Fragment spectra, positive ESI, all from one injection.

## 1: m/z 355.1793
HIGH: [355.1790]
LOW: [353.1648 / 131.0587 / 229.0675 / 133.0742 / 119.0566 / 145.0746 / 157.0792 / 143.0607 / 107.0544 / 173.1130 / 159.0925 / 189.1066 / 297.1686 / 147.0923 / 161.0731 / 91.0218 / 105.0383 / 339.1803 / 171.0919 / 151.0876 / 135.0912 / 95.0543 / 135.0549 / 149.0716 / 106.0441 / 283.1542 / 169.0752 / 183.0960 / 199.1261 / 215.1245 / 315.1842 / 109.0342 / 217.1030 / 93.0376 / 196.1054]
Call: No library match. Formula: undetermined. By mass alone: 171.0919 C11H11N2+, 135.0912 C8H11N2+. tR 218 s.

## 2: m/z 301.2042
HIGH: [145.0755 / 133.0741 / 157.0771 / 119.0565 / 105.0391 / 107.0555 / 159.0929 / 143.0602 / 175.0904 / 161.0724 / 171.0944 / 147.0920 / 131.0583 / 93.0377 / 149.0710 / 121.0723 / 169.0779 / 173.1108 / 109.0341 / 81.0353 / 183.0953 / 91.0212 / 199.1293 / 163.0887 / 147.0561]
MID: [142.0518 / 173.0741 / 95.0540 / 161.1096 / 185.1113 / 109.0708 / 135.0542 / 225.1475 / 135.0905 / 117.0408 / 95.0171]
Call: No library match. Formula: undetermined. tR 218 s.

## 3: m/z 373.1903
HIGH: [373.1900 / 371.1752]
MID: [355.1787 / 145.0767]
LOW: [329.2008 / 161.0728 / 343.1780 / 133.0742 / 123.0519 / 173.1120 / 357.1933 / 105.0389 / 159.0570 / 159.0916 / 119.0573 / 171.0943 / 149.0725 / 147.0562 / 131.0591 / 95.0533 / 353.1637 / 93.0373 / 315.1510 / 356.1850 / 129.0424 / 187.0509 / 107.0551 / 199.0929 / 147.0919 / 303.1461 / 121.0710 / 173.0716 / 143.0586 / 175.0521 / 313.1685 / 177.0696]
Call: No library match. Formula: undetermined. Precursor loses H2O to 355.1787, CH2O to 343.1780, CO2 to 329.2008. tR 218 s.

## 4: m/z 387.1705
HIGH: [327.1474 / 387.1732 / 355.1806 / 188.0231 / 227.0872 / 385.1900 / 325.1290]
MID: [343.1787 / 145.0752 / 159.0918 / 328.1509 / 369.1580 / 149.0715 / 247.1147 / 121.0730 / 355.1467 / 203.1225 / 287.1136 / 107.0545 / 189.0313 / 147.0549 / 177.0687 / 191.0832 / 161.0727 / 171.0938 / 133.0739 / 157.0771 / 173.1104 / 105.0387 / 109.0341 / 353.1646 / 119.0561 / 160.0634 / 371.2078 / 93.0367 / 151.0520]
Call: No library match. Formula: undetermined. tR 222 s.

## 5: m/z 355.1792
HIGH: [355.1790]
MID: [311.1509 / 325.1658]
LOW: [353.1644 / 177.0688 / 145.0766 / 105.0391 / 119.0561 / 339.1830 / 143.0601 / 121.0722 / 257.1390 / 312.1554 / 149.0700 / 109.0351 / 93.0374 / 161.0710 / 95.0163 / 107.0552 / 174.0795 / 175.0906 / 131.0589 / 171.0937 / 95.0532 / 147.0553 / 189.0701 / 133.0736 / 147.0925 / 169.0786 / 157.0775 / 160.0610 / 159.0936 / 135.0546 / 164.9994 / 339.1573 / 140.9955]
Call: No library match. Formula: undetermined. tR 223 s.

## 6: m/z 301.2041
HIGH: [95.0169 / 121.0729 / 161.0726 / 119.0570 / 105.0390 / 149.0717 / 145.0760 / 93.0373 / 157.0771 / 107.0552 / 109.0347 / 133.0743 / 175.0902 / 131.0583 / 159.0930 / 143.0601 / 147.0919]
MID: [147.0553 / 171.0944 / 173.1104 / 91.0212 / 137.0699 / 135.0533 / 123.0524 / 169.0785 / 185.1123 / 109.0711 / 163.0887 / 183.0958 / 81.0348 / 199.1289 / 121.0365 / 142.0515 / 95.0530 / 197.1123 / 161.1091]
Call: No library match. Formula: undetermined. tR 223 s.

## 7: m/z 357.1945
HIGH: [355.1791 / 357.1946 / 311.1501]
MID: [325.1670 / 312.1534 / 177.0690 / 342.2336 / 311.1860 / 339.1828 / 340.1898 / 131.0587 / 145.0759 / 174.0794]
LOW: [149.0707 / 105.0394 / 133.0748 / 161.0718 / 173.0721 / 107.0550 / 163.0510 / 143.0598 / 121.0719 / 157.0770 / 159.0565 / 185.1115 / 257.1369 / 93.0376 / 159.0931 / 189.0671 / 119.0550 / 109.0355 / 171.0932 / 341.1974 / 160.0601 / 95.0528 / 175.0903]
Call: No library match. Formula: undetermined. Precursor loses CH4O to 325.1670. tR 224 s.

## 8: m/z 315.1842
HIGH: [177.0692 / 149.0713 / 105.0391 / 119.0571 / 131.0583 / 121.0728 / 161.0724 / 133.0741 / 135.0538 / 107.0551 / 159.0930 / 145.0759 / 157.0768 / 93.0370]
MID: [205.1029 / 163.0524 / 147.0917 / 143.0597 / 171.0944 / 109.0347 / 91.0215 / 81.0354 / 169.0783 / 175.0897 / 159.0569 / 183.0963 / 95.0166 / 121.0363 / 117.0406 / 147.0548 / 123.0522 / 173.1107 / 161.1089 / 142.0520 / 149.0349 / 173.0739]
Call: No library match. Formula: undetermined. tR 224 s.

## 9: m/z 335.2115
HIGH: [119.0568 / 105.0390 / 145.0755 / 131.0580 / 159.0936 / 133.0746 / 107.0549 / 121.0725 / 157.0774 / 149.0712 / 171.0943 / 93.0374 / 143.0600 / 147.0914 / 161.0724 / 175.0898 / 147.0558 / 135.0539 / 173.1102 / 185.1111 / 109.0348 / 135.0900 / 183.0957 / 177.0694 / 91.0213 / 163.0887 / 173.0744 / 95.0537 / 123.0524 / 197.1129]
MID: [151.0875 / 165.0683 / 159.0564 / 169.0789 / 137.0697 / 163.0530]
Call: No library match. Formula: undetermined. tR 225 s.

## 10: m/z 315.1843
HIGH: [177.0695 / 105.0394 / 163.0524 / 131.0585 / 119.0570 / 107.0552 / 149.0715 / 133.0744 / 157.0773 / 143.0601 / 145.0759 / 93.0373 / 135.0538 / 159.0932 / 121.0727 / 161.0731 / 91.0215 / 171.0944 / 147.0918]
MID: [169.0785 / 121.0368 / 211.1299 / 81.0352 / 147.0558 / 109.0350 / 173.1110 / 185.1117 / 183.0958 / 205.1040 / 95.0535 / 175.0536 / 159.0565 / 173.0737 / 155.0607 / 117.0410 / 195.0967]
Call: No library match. Formula: undetermined. By mass alone: 155.0607 C10H7N2+. tR 225 s.

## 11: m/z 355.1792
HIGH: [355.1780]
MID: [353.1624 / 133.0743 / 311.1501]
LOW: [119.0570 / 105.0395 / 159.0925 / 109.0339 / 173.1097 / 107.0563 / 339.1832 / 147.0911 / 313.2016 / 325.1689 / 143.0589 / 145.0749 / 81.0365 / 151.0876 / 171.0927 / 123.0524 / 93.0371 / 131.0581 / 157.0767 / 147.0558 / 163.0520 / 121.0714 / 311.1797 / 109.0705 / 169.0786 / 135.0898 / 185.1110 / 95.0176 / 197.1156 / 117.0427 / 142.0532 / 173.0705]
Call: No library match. Formula: undetermined. Precursor loses CH2O to 325.1689. tR 226 s.

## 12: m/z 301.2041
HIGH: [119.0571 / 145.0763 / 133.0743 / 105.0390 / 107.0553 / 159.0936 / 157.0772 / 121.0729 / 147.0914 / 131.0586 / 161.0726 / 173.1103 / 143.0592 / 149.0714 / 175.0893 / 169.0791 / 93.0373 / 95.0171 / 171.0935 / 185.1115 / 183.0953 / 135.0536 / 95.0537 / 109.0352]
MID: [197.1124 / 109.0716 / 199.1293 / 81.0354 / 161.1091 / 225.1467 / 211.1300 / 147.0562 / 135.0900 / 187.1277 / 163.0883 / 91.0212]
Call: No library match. Formula: undetermined. tR 226 s.

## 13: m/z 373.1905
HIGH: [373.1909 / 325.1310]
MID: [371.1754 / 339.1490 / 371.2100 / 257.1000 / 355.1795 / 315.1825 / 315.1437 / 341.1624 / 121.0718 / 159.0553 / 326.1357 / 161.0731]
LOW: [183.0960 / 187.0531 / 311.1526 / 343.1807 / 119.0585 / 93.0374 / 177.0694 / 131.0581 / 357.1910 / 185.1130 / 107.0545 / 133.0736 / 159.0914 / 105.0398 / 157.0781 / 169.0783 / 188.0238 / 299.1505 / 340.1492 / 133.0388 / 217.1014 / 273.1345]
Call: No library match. Formula: undetermined. Precursor loses H2O to 355.1795. tR 226 s.

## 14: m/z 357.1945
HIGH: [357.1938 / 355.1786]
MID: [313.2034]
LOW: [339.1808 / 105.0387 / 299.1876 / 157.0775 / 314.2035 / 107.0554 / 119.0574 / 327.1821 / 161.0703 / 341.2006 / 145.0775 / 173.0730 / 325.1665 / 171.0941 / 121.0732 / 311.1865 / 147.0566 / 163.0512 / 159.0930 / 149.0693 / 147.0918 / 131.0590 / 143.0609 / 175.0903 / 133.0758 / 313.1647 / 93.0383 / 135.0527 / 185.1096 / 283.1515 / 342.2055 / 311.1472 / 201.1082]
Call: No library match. Candidate ion formulas, none certain: C17H30N2O4P+ (65% of fragment height). If right, neutral C17H29N2O4P, [M+H]+. Assuming C17H30N2O4P+: fragment formulas: 327.1821 C16H28N2O3P+, 325.1665 C16H26N2O3P+, 161.0703 C9H9N2O+. Precursor loses CO2 to 313.2034. tR 227 s.

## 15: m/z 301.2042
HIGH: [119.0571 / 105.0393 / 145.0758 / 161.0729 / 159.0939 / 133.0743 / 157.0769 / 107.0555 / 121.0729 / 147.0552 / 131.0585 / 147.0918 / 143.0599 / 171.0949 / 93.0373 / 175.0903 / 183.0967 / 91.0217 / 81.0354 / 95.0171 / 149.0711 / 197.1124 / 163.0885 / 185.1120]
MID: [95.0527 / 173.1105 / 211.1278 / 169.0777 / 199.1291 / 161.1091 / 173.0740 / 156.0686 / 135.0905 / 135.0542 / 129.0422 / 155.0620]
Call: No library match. Formula: undetermined. tR 228 s.

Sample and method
Source: Sarcophyton glaucum
Instrument: maXis
Preparation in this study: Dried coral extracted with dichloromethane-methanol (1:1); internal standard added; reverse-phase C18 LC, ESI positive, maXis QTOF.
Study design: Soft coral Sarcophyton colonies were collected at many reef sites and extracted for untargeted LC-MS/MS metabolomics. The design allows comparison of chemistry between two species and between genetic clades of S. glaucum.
Sample metadata: genotype: clade D; material: soft coral tissue, dried; method: C18 reverse phase, ESI positive, maXis; latitude and longitude as deposited: 7.27 N, 134.53 E; extract: dichloromethane-methanol (1:1)
Title: Sarcophyton coral samples from Palau
Keywords: coral
